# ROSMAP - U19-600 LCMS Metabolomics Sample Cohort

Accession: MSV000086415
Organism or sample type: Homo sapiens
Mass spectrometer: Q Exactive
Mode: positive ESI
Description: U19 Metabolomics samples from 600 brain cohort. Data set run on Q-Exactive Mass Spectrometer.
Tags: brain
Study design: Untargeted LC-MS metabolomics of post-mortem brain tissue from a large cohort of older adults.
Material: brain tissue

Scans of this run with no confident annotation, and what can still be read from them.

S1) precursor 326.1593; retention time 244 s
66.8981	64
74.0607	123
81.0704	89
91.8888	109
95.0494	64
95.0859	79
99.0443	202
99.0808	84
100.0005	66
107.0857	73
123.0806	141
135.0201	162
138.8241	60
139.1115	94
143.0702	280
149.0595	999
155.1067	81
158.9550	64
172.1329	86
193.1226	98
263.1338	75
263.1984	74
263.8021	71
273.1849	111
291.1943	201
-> Best ion formula, uncertain: C16H24NO6+. Estimated probability 0.80.
Peak assignments: 81.0704 C6H9+; 95.0494 C6H7O+; 95.0859 C7H11+; 99.0443 C5H7O2+; 99.0808 C6H11O+; 107.0857 C8H11+; 123.0806 C8H11O+; 139.1115 C9H15O+; 143.0702 C7H11O3+; 149.0595 C9H9O2+; 155.1067 C9H15O2+; 172.1329 C9H18NO2+; 193.1226 C12H17O2+

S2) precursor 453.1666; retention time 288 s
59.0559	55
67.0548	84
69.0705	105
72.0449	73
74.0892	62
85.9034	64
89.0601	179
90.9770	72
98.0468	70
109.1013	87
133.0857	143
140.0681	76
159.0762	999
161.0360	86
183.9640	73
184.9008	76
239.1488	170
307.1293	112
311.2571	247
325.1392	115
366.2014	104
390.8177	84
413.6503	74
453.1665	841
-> By mass alone: 159.0762 C6H11N2O3+, 133.0857 C6H13O3+, 109.1013 C8H13+, 89.0601 C4H9O2+, 67.0548 C5H7+. Possible markers: 89.0601 (polyethylene glycol unit). Formula: undetermined. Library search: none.

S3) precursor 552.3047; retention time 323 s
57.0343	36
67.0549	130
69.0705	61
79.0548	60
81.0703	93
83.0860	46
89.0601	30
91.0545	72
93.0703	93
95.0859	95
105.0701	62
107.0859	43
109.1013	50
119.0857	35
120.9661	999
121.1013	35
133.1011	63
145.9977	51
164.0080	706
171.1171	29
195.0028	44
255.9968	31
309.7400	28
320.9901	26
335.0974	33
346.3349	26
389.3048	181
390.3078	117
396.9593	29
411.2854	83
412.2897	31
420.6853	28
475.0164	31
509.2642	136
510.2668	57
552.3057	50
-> The ion is C27H48NNaO7P+. Likely class: Glycerophospholipids. Estimated probability 0.99.
Peak assignments: 67.0549 C5H7+; 69.0705 C5H9+; 79.0548 C6H7+; 81.0703 C6H9+; 83.0860 C6H11+; 91.0545 C7H7+; 93.0703 C7H9+; 95.0859 C7H11+; 105.0701 C8H9+; 107.0859 C8H11+; 109.1013 C8H13+; 133.1011 C10H13+; 145.9977 C2H6NNaO3P+; 164.0080 C2H8NNaO4P+; 195.0028 C3H9NaO6P+; 389.3048 C25H41O3+; 509.2642 C25H43NaO7P+ (loss of C2H5N); 552.3057 precursor

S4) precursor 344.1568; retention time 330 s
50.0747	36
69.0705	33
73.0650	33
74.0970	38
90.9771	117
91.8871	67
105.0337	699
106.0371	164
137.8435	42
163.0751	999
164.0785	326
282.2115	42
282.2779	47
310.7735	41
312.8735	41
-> Tentatively Di(propylene glycol) dibenzoate, CC(COCC(C)OC(=O)c1ccccc1)OC(=O)c1ccccc1 (C20H22O5, [M+H]+). Likely class: Benzene and substituted derivatives. What was isolated is the M+1 isotope of that ion. Estimated probability 0.57.

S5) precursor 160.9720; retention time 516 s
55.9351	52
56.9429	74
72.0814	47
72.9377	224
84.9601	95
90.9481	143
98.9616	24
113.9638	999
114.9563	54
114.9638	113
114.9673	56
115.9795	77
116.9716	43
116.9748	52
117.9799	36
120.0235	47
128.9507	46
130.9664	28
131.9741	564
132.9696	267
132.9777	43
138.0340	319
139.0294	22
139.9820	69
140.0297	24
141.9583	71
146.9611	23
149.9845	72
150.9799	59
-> Reads as inorganic or metal-containing ion. Estimated probability 0.80.
